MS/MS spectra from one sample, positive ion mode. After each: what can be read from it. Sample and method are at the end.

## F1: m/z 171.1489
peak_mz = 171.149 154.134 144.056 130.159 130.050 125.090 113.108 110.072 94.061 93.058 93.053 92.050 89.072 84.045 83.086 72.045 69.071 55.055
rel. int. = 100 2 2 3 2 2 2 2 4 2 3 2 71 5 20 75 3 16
Likely formula C9H18N2O ([M+H]+, ion C9H19N2O+). RT = 306 s.
Annotated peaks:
55.055 = C4H7+
72.045 = C3H6NO+ (loss of C6H13N)
83.086 = C6H11+ (loss of C3H8N2O)
84.045 = C4H6NO+ (loss of C5H13N)
89.072 = C3H9N2O+ (loss of C6H10)
171.149 = C9H19N2O+ precursor
Ranked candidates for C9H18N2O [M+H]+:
3-Cyclohexyl-1,1-dimethylurea, CN(C)C(=O)NC1CCCCC1, p=27%
not listed, p=73%

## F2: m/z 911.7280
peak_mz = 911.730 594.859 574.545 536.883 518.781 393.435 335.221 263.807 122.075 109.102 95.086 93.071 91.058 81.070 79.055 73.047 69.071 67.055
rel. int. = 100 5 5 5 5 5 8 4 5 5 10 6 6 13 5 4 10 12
Ion formula probably C55H100NaO8+. RT = 308 s.
Annotated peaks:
67.055 = C5H7+
69.071 = C5H9+
79.055 = C6H7+
81.070 = C6H9+
93.071 = C7H9+
95.086 = C7H11+
109.102 = C8H13+
335.221 = C18H32NaO4+
911.730 = C55H100NaO8+ precursor

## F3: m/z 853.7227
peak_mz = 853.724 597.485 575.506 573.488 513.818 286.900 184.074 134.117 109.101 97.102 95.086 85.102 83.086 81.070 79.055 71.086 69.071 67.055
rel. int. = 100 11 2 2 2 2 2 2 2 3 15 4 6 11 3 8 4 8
By mass alone: 109.101 C8H13+, 97.102 C7H13+, 95.086 C7H11+, 85.102 C6H13+, 83.086 C6H11+, 81.070 C6H9+, 79.055 C6H7+, 71.086 C5H11+, 69.071 C5H9+, 67.055 C5H7+. RT = 309 s

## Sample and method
Source: Mus musculus
Mass spectrometer: Q Exactive Plus
Study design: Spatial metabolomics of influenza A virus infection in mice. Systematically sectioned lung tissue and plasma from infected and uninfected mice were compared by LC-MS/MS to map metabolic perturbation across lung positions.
Material: lung tissue
Treatment: influenza A virus infection
Extract: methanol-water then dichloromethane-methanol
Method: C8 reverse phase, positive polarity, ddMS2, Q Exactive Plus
Latitude and longitude as deposited: 35.19 N, 97.44 W
Health: influenza
Study: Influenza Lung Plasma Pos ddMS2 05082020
